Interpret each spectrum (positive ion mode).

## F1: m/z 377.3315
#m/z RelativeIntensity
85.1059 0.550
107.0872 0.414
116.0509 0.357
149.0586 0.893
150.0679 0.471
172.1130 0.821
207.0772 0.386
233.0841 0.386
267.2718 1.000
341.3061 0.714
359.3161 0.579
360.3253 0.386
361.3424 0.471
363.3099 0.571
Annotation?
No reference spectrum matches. Formula: undetermined. By mass alone: 116.0509 C8H6N+, 107.0872 C8H11+. tR 8.0 min.

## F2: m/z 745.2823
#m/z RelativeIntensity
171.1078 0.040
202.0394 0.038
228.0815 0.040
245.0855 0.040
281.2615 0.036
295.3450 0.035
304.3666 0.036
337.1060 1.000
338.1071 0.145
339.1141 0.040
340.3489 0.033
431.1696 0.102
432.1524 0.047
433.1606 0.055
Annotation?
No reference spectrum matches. Ranked ion formulas (unconfirmed): C29H50N2O18P+ (85% of fragment height). tR 8.1 min.

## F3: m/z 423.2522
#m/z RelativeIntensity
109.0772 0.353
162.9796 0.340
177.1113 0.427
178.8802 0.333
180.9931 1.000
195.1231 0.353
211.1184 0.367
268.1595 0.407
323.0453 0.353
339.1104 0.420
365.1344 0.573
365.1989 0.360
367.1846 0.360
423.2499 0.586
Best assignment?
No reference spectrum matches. Formula: undetermined. By mass alone: 109.0772 C6H9N2+. tR 8.2 min.

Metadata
Sample origin: Homo sapiens
MS platform: maXis
Preparation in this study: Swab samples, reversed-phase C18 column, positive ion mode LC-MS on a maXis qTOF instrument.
Material: swab, eye
Method: C18 column, positive mode, maXis
Study: Surferbiome Morocco
MassIVE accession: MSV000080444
